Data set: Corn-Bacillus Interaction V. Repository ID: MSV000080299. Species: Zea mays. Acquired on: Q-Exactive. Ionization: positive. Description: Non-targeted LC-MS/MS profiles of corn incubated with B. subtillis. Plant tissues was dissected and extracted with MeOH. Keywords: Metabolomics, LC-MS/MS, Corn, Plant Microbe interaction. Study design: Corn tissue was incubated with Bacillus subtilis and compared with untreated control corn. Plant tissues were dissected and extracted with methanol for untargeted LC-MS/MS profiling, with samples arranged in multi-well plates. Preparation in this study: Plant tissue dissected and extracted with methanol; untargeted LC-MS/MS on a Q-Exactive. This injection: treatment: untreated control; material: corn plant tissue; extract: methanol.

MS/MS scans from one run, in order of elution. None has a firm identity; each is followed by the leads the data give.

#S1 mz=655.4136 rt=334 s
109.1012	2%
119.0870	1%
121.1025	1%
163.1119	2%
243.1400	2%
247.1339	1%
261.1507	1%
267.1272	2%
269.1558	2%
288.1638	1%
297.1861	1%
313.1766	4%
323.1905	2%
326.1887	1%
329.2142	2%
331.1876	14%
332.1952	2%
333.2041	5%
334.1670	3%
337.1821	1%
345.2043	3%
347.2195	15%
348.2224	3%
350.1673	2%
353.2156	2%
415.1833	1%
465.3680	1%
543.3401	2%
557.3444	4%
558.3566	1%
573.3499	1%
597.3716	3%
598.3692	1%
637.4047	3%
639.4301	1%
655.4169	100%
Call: Precursor loses H2O to 637.4047. By mass alone: 163.1119 C11H15O+, 109.1012 C8H13+.

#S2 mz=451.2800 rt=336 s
79.0544	4% [C6H7+]
81.0701	16% [C6H9+]
83.0857	17% [C6H11+]
89.0598	4% [C4H9O2+]
93.0699	9% [C7H9+]
95.0502	3%
95.0856	19% [C7H11+]
97.0648	3%
97.1012	12% [C7H13+]
107.0856	7% [C8H11+]
109.0649	5% [C7H9O+]
109.1012	14% [C8H13+]
111.0803	3%
111.1167	4% [C8H15+]
112.9998	27% [CH6O4P+]
119.0856	4%
121.1012	13% [C9H13+]
123.1168	5% [C9H15+]
135.1168	10% [C10H15+]
145.1013	3%
147.1172	4%
149.1325	6% [C11H17+]
157.1013	3%
165.1276	4% [C11H17O+]
169.0261	42% [C4H10O5P+]
175.1483	10% [C13H19+]
187.1483	3%
257.2262	23% [C19H29+]
258.2299	3%
265.2525	3%
338.2769	4%
339.2329	3%
339.2510	4%
339.2896	100% [C21H39O3+]
340.2930	29%
447.3479	5%
Call: [M+H]+ of C22H43O7P; a weak lead is CCCCCCCCC=CCCCCCCCC(=O)OCC(O)COP(=O)(O)OC or something close to it. Likely class: Glycerophospholipids. (p = 0.61).
Chance of each structure for C22H43O7P [M+H]+: 0.61 CCCCCCCCC=CCCCCCCCC(=O)OCC(O)COP(=O)(O)OC; 0.08 CCCCCCCCC=CCCCCCCCC(=O)OC(CO)COP(=O)(O)OC; 0.31 something else

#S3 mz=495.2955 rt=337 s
79.0544	4% [C6H7+]
81.0701	7% [C6H9+]
83.0856	5% [C6H11+]
85.1013	8% [C6H13+]
89.0598	38% [C4H9O2+]
93.0700	7% [C7H9+]
95.0855	10% [C7H11+]
105.0336	4% [C7H5O+]
105.0699	4% [C8H9+]
107.0855	5% [C8H11+]
109.1012	9% [C8H13+]
119.0858	4% [C9H11+]
121.0661	6%
121.1011	7% [C9H13+]
133.0860	20% [C6H13O3+]
133.1028	4%
135.1169	6% [C10H15+]
139.0754	14% [C8H11O2+]
147.1171	4% [C11H15+]
156.9640	6%
167.0704	17% [C9H11O3+]
177.1126	8% [C8H17O4+]
185.0811	38% [C9H13O4+]
186.0843	4%
275.2000	7% [C18H27O2+]
283.1746	15% [C12H27O7+]
307.2253	4% [C17H32NaO3+]
312.2526	6%
323.1487	4%
333.1512	10% [C13H26NaO8+]
339.2902	5% [C21H39O3+]
435.2715	13% [C23H40NaO6+]
436.2748	5%
447.3484	5%
451.3630	5%
495.2940	100% [C25H44NaO8+ precursor]
Call: Best ion formula, uncertain: C25H44NaO8+. This scan alone may not settle the call. (p = 0.68)

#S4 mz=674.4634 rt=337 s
83.0493	11% [C5H7O+]
101.0598	6% [C5H9O2+]
107.0491	15% [C7H7O+ hydroxybenzyl]
149.0598	11% [C9H9O2+]
159.0806	3%
161.0810	6% [C7H13O4+]
163.1117	24% [C11H15O+]
164.1153	3%
205.1228	3%
219.1745	13% [C15H23O+ (*Cc1cc(C(C)(C)C)c(O)c(C(C)(C)C)c1)]
220.1778	2%
267.1224	100% [C14H19O5+]
268.1258	17%
323.1851	92% [C18H27O5+]
324.1884	18%
379.2482	4% [C22H35O5+]
415.1752	36%
416.1783	10%
433.1856	21% [C23H29O8+]
434.1890	7%
471.2376	28%
472.2410	9%
489.2482	16% [C27H37O8+]
490.2508	5%
527.3005	30%
528.3032	12%
545.3121	5% [C31H45O8+]
546.3144	2%
583.3626	3%
Call: Likely CC(C)(C)c1cc(CCC(=O)OCC(CO)(CO)COC(=O)CCc2cc(C(C)(C)C)c(O)c(C(C)(C)C)c2)cc(C(C)(C)C)c1O (C39H60O8, [M+NH4]+). Likely class: Benzene and substituted derivatives. (p = 0.76).
Chance of each structure for C39H60O8 [M+NH4]+: 0.76 CC(C)(C)c1cc(CCC(=O)OCC(CO)(CO)COC(=O)CCc2cc(C(C)(C)C)c(O)c(C(C)(C)C)c2)cc(C(C)(C)C)c1O; 0.24 something else

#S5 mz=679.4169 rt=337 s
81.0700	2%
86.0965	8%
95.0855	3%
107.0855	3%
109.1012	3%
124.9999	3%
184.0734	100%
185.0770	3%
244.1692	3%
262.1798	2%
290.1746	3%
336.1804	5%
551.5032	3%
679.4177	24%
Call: By mass alone: 86.0965 C5H12N+. Formula candidates: C36H59N2O10+, score 0.15.

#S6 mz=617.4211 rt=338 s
81.0700	12% [C6H9+]
83.0856	36% [C6H11+]
93.0699	19% [C7H9+]
95.0855	18% [C7H11+]
97.0648	15% [C6H9O+]
105.0699	17% [C8H9+]
107.0855	28% [C8H11+]
109.1012	9% [C8H13+]
119.0855	23% [C9H11+]
121.1012	18% [C9H13+]
123.0804	15% [C8H11O+]
125.0961	13% [C8H13O+]
131.0855	12% [C10H11+]
133.1012	16% [C10H13+]
137.0961	11% [C9H13O+]
143.0856	11% [C11H11+]
145.1012	28% [C11H13+]
147.0805	20% [C10H11O+]
151.0754	14% [C9H11O2+]
157.1013	21% [C12H13+]
159.1170	14% [C12H15+]
163.1118	13% [C11H15O+]
165.0910	58% [C10H13O2+]
169.1011	9% [C13H13+]
171.1168	14% [C13H15+]
181.1222	20% [C11H17O2+]
183.1167	10% [C14H15+]
185.1325	9% [C14H17+]
197.1326	12% [C15H17+]
203.1431	24% [C14H19O+]
221.1536	100% [C14H21O2+]
222.1572	17%
239.0913	13% [C12H15O5+]
299.2004	8% [C20H27O2+]
311.1461	9%
447.3469	9% [C28H47O4+]
Call: C40H57O5+; most likely C40H56O5 as [M+H]+. No structure assigned. (p = 0.88)

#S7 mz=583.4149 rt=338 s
81.0701	11% [C6H9+]
93.0699	17% [C7H9+]
95.0855	13% [C7H11+]
105.0699	17% [C8H9+]
107.0855	16% [C8H11+]
109.1012	12% [C8H13+]
119.0855	25% [C9H11+]
121.1012	24% [C9H13+]
131.0855	12% [C10H11+]
133.1012	17% [C10H13+]
135.1168	8% [C10H15+]
143.0856	10% [C11H11+]
145.1012	22% [C11H13+]
147.1169	10% [C11H15+]
157.1013	18% [C12H13+]
159.1170	12% [C12H15+]
165.0911	16% [C10H13O2+]
169.1013	8% [C13H13+]
171.1170	13% [C13H15+]
173.1325	11% [C13H17+]
183.1170	10% [C14H15+]
185.1325	9% [C14H17+]
189.1275	10% [C13H17O+]
195.1169	8% [C15H15+]
197.1323	9% [C15H17+]
203.1429	8% [C14H19O+]
207.1377	29% [C13H19O2+]
209.1326	9% [C16H17+]
216.1385	10%
221.1533	25% [C14H21O2+]
234.1489	67%
262.1435	30%
280.1539	100%
336.2161	9%
447.3472	8%
583.4132	23% [C40H55O3+ precursor]
Call: Composition C40H55O3+; not identified further. Another ion of the same compound would help confirm this. (p = 0.94)

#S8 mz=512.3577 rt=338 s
81.0336	5% [C5H5O+]
84.0445	12% [C4H6NO+]
98.0601	10% [C5H8NO+]
99.0441	33% [C5H7O2+]
109.0285	13% [C6H5O2+]
127.0390	54% [C6H7O3+]
144.0655	19% [C6H10NO3+]
145.0496	17% [C6H9O4+]
182.0811	30% [C9H12NO3+]
183.1016	8% [C10H15O3+]
200.0921	7% [C9H14NO4+]
200.1281	85% [C10H18NO3+]
201.1315	12%
210.0763	25% [C10H12NO4+]
228.0868	25% [C10H14NO5+]
238.1437	100% [C13H20NO3+]
239.1471	15%
256.2632	6% [C16H34NO+]
266.1383	42% [C14H20NO4+]
267.1419	8%
283.2621	5% [C18H35O2+]
284.1488	30% [C14H22NO5+]
285.1524	5%
294.2057	22% [C17H28NO3+]
300.1799	6% [C15H26NO5+]
322.2010	13% [C18H28NO4+]
326.1595	16% [C16H24NO6+]
340.2120	36% [C18H30NO5+]
341.2151	9%
382.2226	47% [C20H32NO6+]
383.2259	13%
396.2755	10% [C22H38NO5+]
438.2850	46% [C24H40NO6+]
439.2885	15%
452.3376	9% [C26H46NO5+]
512.3612	9% [C28H50NO7+ precursor]
Call: Best ion formula, uncertain: C28H50NO7+. (p = 0.64)

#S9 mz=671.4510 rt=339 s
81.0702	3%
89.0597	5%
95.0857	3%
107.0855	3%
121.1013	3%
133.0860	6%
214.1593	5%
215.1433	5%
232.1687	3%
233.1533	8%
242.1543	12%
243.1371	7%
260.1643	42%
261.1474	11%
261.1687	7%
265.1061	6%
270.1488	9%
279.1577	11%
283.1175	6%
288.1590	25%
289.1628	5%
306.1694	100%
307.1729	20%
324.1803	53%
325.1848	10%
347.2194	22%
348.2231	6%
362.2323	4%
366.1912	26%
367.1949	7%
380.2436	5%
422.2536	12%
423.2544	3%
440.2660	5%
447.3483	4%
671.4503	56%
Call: By mass alone: 133.0860 C6H13O3+, 89.0597 C4H9O2+.

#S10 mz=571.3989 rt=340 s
81.0701	14% [C6H9+]
93.0699	22% [C7H9+]
95.0856	14% [C7H11+]
105.0699	19% [C8H9+]
107.0857	19% [C8H11+]
109.1013	13% [C8H13+]
119.0856	27% [C9H11+]
121.1012	18% [C9H13+]
133.1012	16% [C10H13+]
135.1168	13% [C10H15+]
137.0598	11% [C8H9O2+]
145.1015	17% [C11H13+]
147.1170	13% [C11H15+]
154.0864	19% [C8H12NO2+]
159.1169	14% [C12H15+]
161.1324	17% [C12H17+]
182.0812	13% [C9H12NO3+]
183.0653	23% [C9H11O4+]
205.1255	13%
221.1537	15% [C14H21O2+]
238.1077	48% [C12H16NO4+]
238.1434	17% [C13H20NO3+]
248.1280	63% [C14H18NO3+]
266.1385	92% [C14H20NO4+]
267.1448	13%
275.2004	16% [C18H27O2+]
284.1487	69% [C14H22NO5+]
295.1175	12% [C15H19O6+]
308.1490	11% [C16H22NO5+]
312.1806	11% [C16H26NO5+]
340.2120	49% [C18H30NO5+]
400.2336	20% [C20H34NO7+]
447.3477	15% [C28H47O4+]
452.3376	33% [C26H46NO5+]
512.3583	100% [C28H50NO7+]
513.3612	22%
Call: Best ion formula, uncertain: C30H55N2O8+. This scan alone may not settle the call. (p = 0.65)

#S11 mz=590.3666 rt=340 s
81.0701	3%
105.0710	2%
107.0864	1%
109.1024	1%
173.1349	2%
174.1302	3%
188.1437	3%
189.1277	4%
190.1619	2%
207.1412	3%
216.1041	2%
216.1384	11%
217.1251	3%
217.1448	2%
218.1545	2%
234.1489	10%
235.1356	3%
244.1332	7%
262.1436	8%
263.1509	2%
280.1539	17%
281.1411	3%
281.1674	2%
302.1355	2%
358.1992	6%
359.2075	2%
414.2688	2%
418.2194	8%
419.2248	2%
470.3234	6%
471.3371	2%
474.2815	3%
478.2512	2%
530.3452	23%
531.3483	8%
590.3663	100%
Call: Precursor loses C2H4O2 to 530.3452. By mass alone: 107.0864 C8H11+, 81.0701 C6H9+.

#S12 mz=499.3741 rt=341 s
107.0491	7% [C7H7O+]
121.0647	2%
121.1013	4% [C9H13+]
124.1122	3%
145.1011	4% [C11H13+]
147.1168	4%
156.0656	2%
162.1278	7% [C11H16N+]
163.1118	14% [C11H15O+]
165.0883	4%
180.1384	3%
181.1216	9% [C11H17O2+]
190.1226	31% [C12H16NO+]
191.1066	5% [C12H15O2+]
191.1259	5%
198.0760	4% [C9H12NO4+]
208.1332	20% [C12H18NO2+]
209.1172	6% [C12H17O3+]
209.1368	3%
216.0866	4% [C9H14NO5+]
218.1177	10% [C13H16NO2+]
236.1281	92% [C13H18NO3+]
237.1315	14%
254.1385	100% [C13H20NO4+]
255.1419	17%
310.2006	20% [C17H28NO4+]
311.2040	4%
328.2115	4%
335.2190	6% [C15H31N2O6+]
366.2645	3%
440.3379	5% [C25H46NO5+]
447.3476	2%
Call: Best ion formula, uncertain: C27H51N2O6+. (p = 0.61)

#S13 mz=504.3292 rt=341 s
93.0708	1% [C7H9+]
95.0864	1% [C7H11+]
107.0503	1%
121.1027	1%
145.1029	1%
147.1186	1%
162.1298	1%
163.1119	3% [C11H15O+]
181.1244	1%
190.1227	5% [C12H16NO+]
191.1091	1%
191.1285	1%
195.0034	1%
199.0968	1% [C10H15O4+]
208.1331	3% [C12H18NO2+]
209.1201	1%
213.0787	1%
216.1001	2% [C11H15NNaO2+]
218.1177	2% [C13H16NO2+]
236.1280	9% [C13H18NO3+]
237.1312	1%
241.1104	1%
249.1098	1% [C12H18NaO4+]
254.1385	11% [C13H20NO4+]
255.1451	2%
305.1711	2% [C16H26NaO4+]
332.1828	6% [C17H27NNaO4+]
333.1863	2%
388.2465	3% [C21H35NNaO4+]
389.2502	1%
392.2048	5% [C19H31NNaO6+]
393.2071	1%
444.3084	16% [C25H43NNaO4+]
445.3114	5%
447.3545	1%
504.3294	100% [C27H47NNaO6+ precursor]
Call: Best ion formula, uncertain: C27H47NNaO6+. (p = 0.61)

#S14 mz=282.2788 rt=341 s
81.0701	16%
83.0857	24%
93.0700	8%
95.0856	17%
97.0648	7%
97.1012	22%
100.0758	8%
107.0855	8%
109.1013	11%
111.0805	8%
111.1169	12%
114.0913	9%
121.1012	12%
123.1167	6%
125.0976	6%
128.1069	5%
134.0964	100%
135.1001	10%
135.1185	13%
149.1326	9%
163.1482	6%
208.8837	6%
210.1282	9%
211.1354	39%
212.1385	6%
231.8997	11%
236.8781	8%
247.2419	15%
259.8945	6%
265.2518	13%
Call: Composition C18H36NO+; not identified further. This scan alone may not settle the call.

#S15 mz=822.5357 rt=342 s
79.0544	12% [C6H7+]
81.0700	21% [C6H9+]
83.0856	6% [C6H11+]
91.0542	9% [C7H7+]
93.0699	17% [C7H9+]
95.0855	19% [C7H11+]
97.1012	7% [C7H13+]
105.0699	10% [C8H9+]
107.0855	14% [C8H11+]
109.1012	13% [C8H13+]
117.0698	5% [C9H9+]
119.0856	10% [C9H11+]
121.1011	13% [C9H13+]
125.0960	6% [C8H13O+]
131.0855	9% [C10H11+]
133.1012	11% [C10H13+]
135.1168	10% [C10H15+]
145.1012	8% [C11H13+]
147.1168	7% [C11H15+]
149.1325	6% [C11H17+]
159.1168	5% [C12H15+]
161.1324	4% [C12H17+]
189.1123	4% [C9H17O4+]
223.1328	14% [C13H19O3+]
261.2210	6% [C18H29O+]
273.1845	15% [C18H25O2+]
291.1949	100% [C18H27O3+]
292.1982	20%
311.2574	10% [C19H35O3+]
335.2576	57% [C21H35O3+]
336.2609	14%
365.2323	33% [C21H33O5+]
366.2357	8%
447.3456	5% [C28H47O4+]
625.4462	32% [C39H61O6+]
626.4495	18% [C31H64NO11+]
Call: C45H76NO12+; most likely C45H72O12 as [M+NH4]+. No structure assigned. (p = 0.75)

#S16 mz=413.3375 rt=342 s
81.0700	4%
93.0699	8% [C7H9+]
95.0855	8% [C7H11+]
105.0699	7% [C8H9+]
107.0856	6% [C8H11+]
109.1012	11% [C8H13+]
119.0856	22% [C9H11+]
121.1012	12% [C9H13+]
131.0855	7% [C10H11+]
133.1012	5% [C10H13+]
135.1170	3%
136.1121	32% [C9H14N+]
137.0962	5% [C9H13O+]
137.1154	3%
143.0855	3%
145.1012	8% [C11H13+]
150.0914	11% [C9H12NO+]
155.1067	17% [C9H15O2+]
157.1013	5% [C12H13+]
159.1169	3%
164.1070	19% [C10H14NO+]
168.1020	12% [C9H14NO2+]
169.1034	2%
171.1171	2%
173.1324	4%
182.1177	36% [C10H16NO2+]
183.1202	5%
192.1022	8% [C11H14NO2+]
200.1280	13% [C10H18NO3+]
210.1125	69% [C11H16NO3+]
211.1159	10%
228.1231	100% [C11H18NO4+]
229.1263	14%
266.1748	22%
267.1777	5%
284.1840	3%
Call: Best ion formula, uncertain: C23H45N2O4+. (p = 0.78)
